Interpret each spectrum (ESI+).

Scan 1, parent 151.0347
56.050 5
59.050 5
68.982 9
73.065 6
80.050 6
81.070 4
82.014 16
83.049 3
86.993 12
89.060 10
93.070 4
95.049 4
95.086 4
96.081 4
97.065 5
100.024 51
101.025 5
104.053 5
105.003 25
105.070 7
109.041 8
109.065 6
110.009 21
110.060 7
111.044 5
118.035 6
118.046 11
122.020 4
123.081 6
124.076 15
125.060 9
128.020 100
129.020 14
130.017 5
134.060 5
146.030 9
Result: Reads as magnesium adduct ion (MgC5H7N2O2+). (p = 0.79). RT 56 s.

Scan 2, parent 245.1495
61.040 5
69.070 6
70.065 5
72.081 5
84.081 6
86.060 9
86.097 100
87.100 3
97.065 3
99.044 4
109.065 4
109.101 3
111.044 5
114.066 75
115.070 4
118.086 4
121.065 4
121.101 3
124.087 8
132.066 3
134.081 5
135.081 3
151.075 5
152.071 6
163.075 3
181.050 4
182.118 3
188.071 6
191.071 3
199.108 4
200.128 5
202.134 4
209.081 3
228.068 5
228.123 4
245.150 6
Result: Ion C11H21N2O4+, likely [M+H]+ of C11H20N2O4; structure open. Class: Carboxylic acids and derivatives. (p = 0.79). RT 65 s.
Chance of each structure for C11H20N2O4 [M+H]+: CC(C)CC(N)C(=O)N1CC(O)CC1C(=O)O 0.14 | isoleucyl-hydroxyproline, CCC(C)C(N)C(=O)N1CC(O)CC1C(=O)O 0.08 | something else 0.78
Peak formulas, by exact mass: 69.070 = C5H9+ | 70.065 = C4H8N+ | 72.081 = C4H10N+ | 84.081 = C5H10N+ | 86.060 = C4H8NO+ | 86.097 = C5H12N+ | 111.044 = C6H7O2+ | 134.081 = C5H12NO3+ | 151.075 = C9H11O2+ | 152.071 = C8H10NO2+ | 200.128 = C10H18NO3+ | 228.123 = C11H18NO4+ | 245.150 = C11H21N2O4+ precursor

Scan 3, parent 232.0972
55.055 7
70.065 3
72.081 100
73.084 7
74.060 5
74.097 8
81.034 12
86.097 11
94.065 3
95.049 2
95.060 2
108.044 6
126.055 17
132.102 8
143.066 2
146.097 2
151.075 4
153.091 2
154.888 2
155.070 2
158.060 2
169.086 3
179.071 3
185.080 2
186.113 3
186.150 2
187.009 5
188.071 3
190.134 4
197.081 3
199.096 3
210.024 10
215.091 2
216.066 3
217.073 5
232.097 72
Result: Ion formula probably C13H14NO3+. Another ion of the same compound would help confirm this. RT 72 s.

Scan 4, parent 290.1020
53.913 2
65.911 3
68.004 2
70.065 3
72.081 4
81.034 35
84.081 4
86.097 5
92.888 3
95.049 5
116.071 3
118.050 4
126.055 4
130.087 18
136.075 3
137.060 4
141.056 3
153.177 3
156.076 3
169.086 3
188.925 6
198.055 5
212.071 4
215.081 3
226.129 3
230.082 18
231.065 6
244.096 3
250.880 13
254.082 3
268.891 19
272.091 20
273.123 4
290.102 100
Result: Ion C15H16NO5+, likely [M+H]+ of C15H15NO5; structure open. (p = 0.83). RT 75 s.
Chance of each structure for C15H15NO5 [M+H]+: Actiketal, Cc1cc(C)c2c(c1)C(=O)C(O)(C1CC(=O)N=C(O)C1)O2 0.14 | something else 0.86
Peak formulas, by exact mass: 70.065 = C4H8N+ | 72.081 = C4H10N+ | 81.034 = C5H5O+ | 84.081 = C5H10N+ | 95.049 = C6H7O+ | 116.071 = C5H10NO2+ | 118.050 = C4H8NO3+ | 126.055 = C6H8NO2+ | 136.075 = C8H10NO+ | 137.060 = C8H9O2+ | 141.056 = C7H9O3+ | 169.086 = C9H13O3+ | 198.055 = C12H8NO2+ | 212.071 = C13H10NO2+ | 230.082 = C13H12NO3+ | 231.065 = C13H11O4+ | 244.096 = C14H14NO3+ | 254.082 = C15H12NO3+ | 272.091 = C15H14NO4+ | 290.102 = C15H16NO5+ precursor

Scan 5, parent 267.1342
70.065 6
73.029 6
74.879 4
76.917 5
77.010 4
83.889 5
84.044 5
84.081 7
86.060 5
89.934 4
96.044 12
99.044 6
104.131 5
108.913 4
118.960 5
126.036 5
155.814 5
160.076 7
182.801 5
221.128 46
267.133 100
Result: Ion C13H19N2O4+, likely [M+H]+ of C13H18N2O4; structure open. (p = 0.71). RT 108 s.
Peak formulas, by exact mass: 70.065 = C4H8N+ | 73.029 = C3H5O2+ | 84.044 = C4H6NO+ | 84.081 = C5H10N+ | 86.060 = C4H8NO+ | 96.044 = C5H6NO+ | 99.044 = C5H7O2+ | 160.076 = C10H10NO+ | 221.128 = C12H17N2O2+ | 267.133 = C13H19N2O4+ precursor

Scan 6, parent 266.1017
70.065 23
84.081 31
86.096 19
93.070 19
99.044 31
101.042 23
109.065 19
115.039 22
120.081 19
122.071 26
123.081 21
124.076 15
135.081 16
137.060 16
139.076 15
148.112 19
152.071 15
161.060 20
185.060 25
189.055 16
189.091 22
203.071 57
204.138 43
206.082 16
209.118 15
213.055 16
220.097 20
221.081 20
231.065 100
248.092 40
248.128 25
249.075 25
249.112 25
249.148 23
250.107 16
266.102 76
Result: Ion formula probably C13H16NO5+. (p = 0.81). RT 136 s.
Peak formulas, by exact mass: 70.065 = C4H8N+ | 84.081 = C5H10N+ | 86.096 = C5H12N+ | 93.070 = C7H9+ | 99.044 = C5H7O2+ | 109.065 = C7H9O+ | 115.039 = C5H7O3+ | 120.081 = C8H10N+ | 123.081 = C8H11O+ | 124.076 = C7H10NO+ | 135.081 = C9H11O+ | 137.060 = C8H9O2+ | 139.076 = C8H11O2+ | 148.112 = C10H14N+ | 152.071 = C8H10NO2+ | 161.060 = C10H9O2+ | 185.060 = C12H9O2+ | 189.055 = C11H9O3+ | 189.091 = C12H13O2+ | 203.071 = C12H11O3+ | 206.082 = C11H12NO3+ | 213.055 = C13H9O3+ | 220.097 = C12H14NO3+ | 221.081 = C12H13O4+ | 231.065 = C13H11O4+ | 248.092 = C13H14NO4+ | 266.102 = C13H16NO5+ precursor

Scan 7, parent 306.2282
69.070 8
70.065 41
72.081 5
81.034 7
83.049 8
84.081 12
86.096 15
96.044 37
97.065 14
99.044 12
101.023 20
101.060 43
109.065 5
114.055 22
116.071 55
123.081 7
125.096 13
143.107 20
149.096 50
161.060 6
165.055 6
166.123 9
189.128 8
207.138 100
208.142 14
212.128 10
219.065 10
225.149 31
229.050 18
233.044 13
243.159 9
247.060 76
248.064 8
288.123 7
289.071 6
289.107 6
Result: Ion formula probably C15H32NO5+. This scan alone may not settle the call. (p = 0.71). RT 143 s.
Peak formulas, by exact mass: 69.070 = C5H9+ | 70.065 = C4H8N+ | 72.081 = C4H10N+ | 81.034 = C5H5O+ | 83.049 = C5H7O+ | 84.081 = C5H10N+ | 86.096 = C5H12N+ | 96.044 = C5H6NO+ | 97.065 = C6H9O+ | 99.044 = C5H7O2+ | 101.023 = C4H5O3+ | 101.060 = C5H9O2+ | 109.065 = C7H9O+ | 114.055 = C5H8NO2+ | 116.071 = C5H10NO2+ | 123.081 = C8H11O+ | 125.096 = C8H13O+ | 143.107 = C8H15O2+ | 149.096 = C10H13O+ | 166.123 = C10H16NO+ | 189.128 = C13H17O+ | 207.138 = C13H19O2+ | 225.149 = C13H21O3+ | 243.159 = C13H23O4+

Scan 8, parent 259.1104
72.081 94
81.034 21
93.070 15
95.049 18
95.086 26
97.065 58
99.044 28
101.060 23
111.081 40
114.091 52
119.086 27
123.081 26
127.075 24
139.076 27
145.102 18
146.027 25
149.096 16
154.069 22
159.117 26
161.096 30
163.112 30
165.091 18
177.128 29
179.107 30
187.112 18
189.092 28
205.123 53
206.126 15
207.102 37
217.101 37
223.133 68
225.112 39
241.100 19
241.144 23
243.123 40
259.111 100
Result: Mass differences fit H2O to 241.100, HCl to 223.133, C2H2O to 217.101. Small ions: 163.112 C11H15O+, 149.096 C10H13O+, 145.102 C11H13+, 127.075 C7H11O2+, 123.081 C8H11O+, 119.086 C9H11+, 114.091 C6H12NO+, 111.081 C7H11O+, 101.060 C5H9O2+, 99.044 C5H7O2+, 97.065 C6H9O+, 95.086 C7H11+, 95.049 C6H7O+, 93.070 C7H9+, 81.034 C5H5O+, 72.081 C4H10N+. RT 148 s.

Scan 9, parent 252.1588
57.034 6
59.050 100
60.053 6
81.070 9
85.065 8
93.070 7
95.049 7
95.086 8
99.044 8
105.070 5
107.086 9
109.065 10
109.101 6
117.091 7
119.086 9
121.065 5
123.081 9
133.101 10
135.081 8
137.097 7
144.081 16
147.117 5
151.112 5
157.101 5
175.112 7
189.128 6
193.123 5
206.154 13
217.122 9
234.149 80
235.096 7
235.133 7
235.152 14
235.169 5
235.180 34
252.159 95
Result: Ion formula probably C14H22NO3+. (p = 0.79). RT 169 s.
Peak formulas, by exact mass: 57.034 = C3H5O+ | 59.050 = C3H7O+ | 81.070 = C6H9+ | 85.065 = C5H9O+ | 93.070 = C7H9+ | 95.049 = C6H7O+ | 95.086 = C7H11+ | 99.044 = C5H7O2+ | 105.070 = C8H9+ | 107.086 = C8H11+ | 109.065 = C7H9O+ | 109.101 = C8H13+ | 117.091 = C6H13O2+ | 119.086 = C9H11+ | 121.065 = C8H9O+ | 123.081 = C8H11O+ | 133.101 = C10H13+ | 135.081 = C9H11O+ | 137.097 = C9H13O+ | 147.117 = C11H15+ | 151.112 = C10H15O+ | 157.101 = C12H13+ | 175.112 = C12H15O+ | 189.128 = C13H17O+ | 193.123 = C12H17O2+ | 206.154 = C13H20NO+ | 217.122 = C14H17O2+ | 234.149 = C14H20NO2+ | 235.133 = C14H19O3+ | 252.159 = C14H22NO3+ precursor

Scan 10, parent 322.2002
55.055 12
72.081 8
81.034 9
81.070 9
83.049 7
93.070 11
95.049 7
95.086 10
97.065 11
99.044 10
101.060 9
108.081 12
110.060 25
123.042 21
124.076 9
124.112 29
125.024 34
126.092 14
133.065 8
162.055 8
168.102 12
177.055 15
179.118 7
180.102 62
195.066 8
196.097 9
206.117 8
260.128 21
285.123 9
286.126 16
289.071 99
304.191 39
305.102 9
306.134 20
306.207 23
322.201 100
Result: Ion formula probably C18H28NO4+. This scan alone may not settle the call. (p = 0.83). RT 179 s.
Peak formulas, by exact mass: 55.055 = C4H7+ | 72.081 = C4H10N+ | 81.034 = C5H5O+ | 81.070 = C6H9+ | 83.049 = C5H7O+ | 93.070 = C7H9+ | 95.049 = C6H7O+ | 95.086 = C7H11+ | 97.065 = C6H9O+ | 99.044 = C5H7O2+ | 101.060 = C5H9O2+ | 108.081 = C7H10N+ | 110.060 = C6H8NO+ | 124.076 = C7H10NO+ | 124.112 = C8H14N+ | 125.024 = C6H5O3+ | 126.092 = C7H12NO+ | 133.065 = C9H9O+ | 162.055 = C9H8NO2+ | 168.102 = C9H14NO2+ | 177.055 = C10H9O3+ | 180.102 = C10H14NO2+ | 195.066 = C10H11O4+ | 196.097 = C10H14NO3+ | 206.117 = C12H16NO2+ | 260.128 = C15H18NO3+ | 304.191 = C18H26NO3+ | 322.201 = C18H28NO4+ precursor

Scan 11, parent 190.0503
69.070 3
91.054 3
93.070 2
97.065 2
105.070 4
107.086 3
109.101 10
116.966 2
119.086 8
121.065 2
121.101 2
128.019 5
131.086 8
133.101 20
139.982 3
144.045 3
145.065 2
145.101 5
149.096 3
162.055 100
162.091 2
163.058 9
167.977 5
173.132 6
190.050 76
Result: Ion C10H8NO3+, likely [M+H]+ of C10H7NO3; structure open. (p = 0.90). RT 180 s.
Chance of each structure for C10H7NO3 [M+H]+: Kynurenic acid, O=C(O)c1cc(=O)c2ccccc2[nH]1 0.26 | 8-hydroxy-2-quinolinecarboxylic acid, O=C(O)c1ccc2cccc(O)c2n1 0.03 | something else 0.71
Peak formulas, by exact mass: 162.055 = C9H8NO2+ | 190.050 = C10H8NO3+ precursor

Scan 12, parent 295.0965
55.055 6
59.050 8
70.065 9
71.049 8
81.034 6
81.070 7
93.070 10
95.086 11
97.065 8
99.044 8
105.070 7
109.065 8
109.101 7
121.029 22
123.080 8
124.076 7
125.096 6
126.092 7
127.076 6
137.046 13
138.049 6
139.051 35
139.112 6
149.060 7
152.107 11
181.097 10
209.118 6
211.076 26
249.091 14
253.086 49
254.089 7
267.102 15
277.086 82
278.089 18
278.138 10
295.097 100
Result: Mass differences fit H2O to 277.086, CO to 267.102, C2H2O to 253.086, CH2O2 to 249.091. Small ions: 152.107 C9H14NO+, 139.112 C9H15O+, 139.051 C6H7N2O2+, 127.076 C7H11O2+, 126.092 C7H12NO+, 125.096 C8H13O+, 124.076 C7H10NO+, 123.080 C8H11O+, 109.101 C8H13+, 109.065 C7H9O+, 105.070 C8H9+, 99.044 C5H7O2+, 97.065 C6H9O+, 95.086 C7H11+, 93.070 C7H9+, 81.070 C6H9+, 81.034 C5H5O+, 71.049 C4H7O+, 70.065 C4H8N+, 59.050 C3H7O+, 55.055 C4H7+. Formula candidates: C13H16ClN4O2+, score 0.14. RT 181 s.

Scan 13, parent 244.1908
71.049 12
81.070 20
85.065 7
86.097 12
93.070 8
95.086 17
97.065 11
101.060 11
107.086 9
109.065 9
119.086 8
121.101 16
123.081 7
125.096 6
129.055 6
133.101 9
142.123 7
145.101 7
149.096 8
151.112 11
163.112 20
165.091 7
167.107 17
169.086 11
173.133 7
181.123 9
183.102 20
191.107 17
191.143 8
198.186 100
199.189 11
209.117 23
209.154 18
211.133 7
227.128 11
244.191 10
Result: Ion C13H26NO3+, likely [M+H]+ of C13H25NO3; structure open. (p = 0.84). RT 182 s.
Peak formulas, by exact mass: 71.049 = C4H7O+ | 81.070 = C6H9+ | 85.065 = C5H9O+ | 86.097 = C5H12N+ | 93.070 = C7H9+ | 95.086 = C7H11+ | 97.065 = C6H9O+ | 101.060 = C5H9O2+ | 107.086 = C8H11+ | 109.065 = C7H9O+ | 119.086 = C9H11+ | 121.101 = C9H13+ | 123.081 = C8H11O+ | 125.096 = C8H13O+ | 129.055 = C6H9O3+ | 133.101 = C10H13+ | 142.123 = C8H16NO+ | 145.101 = C11H13+ | 149.096 = C10H13O+ | 151.112 = C10H15O+ | 163.112 = C11H15O+ | 167.107 = C10H15O2+ | 173.133 = C13H17+ | 181.123 = C11H17O2+ | 191.143 = C13H19O+ | 198.186 = C12H24NO+ | 209.154 = C13H21O2+ | 244.191 = C13H26NO3+ precursor

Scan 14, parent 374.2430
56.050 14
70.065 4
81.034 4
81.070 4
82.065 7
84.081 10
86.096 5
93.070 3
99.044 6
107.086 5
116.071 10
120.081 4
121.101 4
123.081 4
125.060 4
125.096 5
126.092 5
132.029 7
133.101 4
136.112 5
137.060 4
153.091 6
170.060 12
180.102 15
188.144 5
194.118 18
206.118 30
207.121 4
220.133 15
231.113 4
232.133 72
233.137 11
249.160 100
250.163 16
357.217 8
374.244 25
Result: Ion C21H32N3O3+, likely [M+H]+ of C21H31N3O3; structure open. (p = 0.83). RT 183 s.
Peak formulas, by exact mass: 56.050 = C3H6N+ | 70.065 = C4H8N+ | 82.065 = C5H8N+ | 84.081 = C5H10N+ | 86.096 = C5H12N+ | 99.044 = C5H7O2+ | 107.086 = C8H11+ | 116.071 = C5H10NO2+ | 121.101 = C9H13+ | 125.096 = C8H13O+ | 126.092 = C7H12NO+ | 136.112 = C9H14N+ | 137.060 = C8H9O2+ | 153.091 = C9H13O2+ | 170.060 = C11H8NO+ | 180.102 = C10H14NO2+ | 188.144 = C13H18N+ | 194.118 = C11H16NO2+ | 206.118 = C12H16NO2+ | 220.133 = C13H18NO2+ | 232.133 = C14H18NO2+ | 249.160 = C14H21N2O2+ | 357.217 = C21H29N2O3+ | 374.244 = C21H32N3O3+ precursor

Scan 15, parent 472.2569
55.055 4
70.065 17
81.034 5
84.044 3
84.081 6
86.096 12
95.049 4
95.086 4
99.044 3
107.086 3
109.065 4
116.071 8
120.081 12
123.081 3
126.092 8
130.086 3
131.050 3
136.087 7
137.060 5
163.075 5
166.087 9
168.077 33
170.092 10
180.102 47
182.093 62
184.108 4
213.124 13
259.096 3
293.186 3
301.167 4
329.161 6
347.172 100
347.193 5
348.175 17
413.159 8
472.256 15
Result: Small ions: 170.092 C7H12N3O2+, 168.077 C7H10N3O2+, 136.087 C7H10N3+, 126.092 C7H12NO+, 120.081 C8H10N+, 116.071 C5H10NO2+, 86.096 C5H12N+, 84.081 C5H10N+, 70.065 C4H8N+. RT 190 s.

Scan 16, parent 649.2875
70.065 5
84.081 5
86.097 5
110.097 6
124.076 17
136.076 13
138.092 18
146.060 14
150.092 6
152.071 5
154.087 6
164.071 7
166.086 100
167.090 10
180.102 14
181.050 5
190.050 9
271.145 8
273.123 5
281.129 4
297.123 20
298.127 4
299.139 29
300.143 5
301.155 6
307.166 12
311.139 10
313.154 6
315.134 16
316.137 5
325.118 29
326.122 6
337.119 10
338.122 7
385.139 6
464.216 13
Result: Ion C34H41N4O9+, likely [M+H]+ of C34H40N4O9; structure open. Class: Tetrapyrroles and derivatives. (p = 0.84). RT 191 s.
Chance of each structure for C34H40N4O9 [M+H]+: CC1=C(CCO)C(=O)NC1Cc1[nH]c(C2c3[nH]c(Cc4[nH]c(C=O)c(C)c4CCO)c(C)c3C(=O)C2C(=O)O)c(CCC(=O)O)c1C (in silico) 0.17 | something else 0.83
Peak formulas, by exact mass: 70.065 = C4H8N+ | 84.081 = C5H10N+ | 86.097 = C5H12N+ | 110.097 = C7H12N+ | 124.076 = C7H10NO+ | 136.076 = C8H10NO+ | 138.092 = C8H12NO+ | 146.060 = C9H8NO+ | 150.092 = C9H12NO+ | 152.071 = C8H10NO2+ | 154.087 = C8H12NO2+ | 164.071 = C9H10NO2+ | 166.086 = C9H12NO2+ | 180.102 = C10H14NO2+ | 181.050 = C9H9O4+ | 190.050 = C10H8NO3+ | 271.145 = C16H19N2O2+ | 273.123 = C15H17N2O3+ | 281.129 = C17H17N2O2+ | 297.123 = C17H17N2O3+ | 299.139 = C17H19N2O3+ | 301.155 = C17H21N2O3+ | 307.166 = C16H23N2O4+ | 311.139 = C18H19N2O3+ | 313.154 = C18H21N2O3+ | 315.134 = C17H19N2O4+ | 325.118 = C18H17N2O4+ | 337.119 = C19H17N2O4+ | 385.139 = C20H21N2O6+ | 464.216 = C23H32N2O8+•
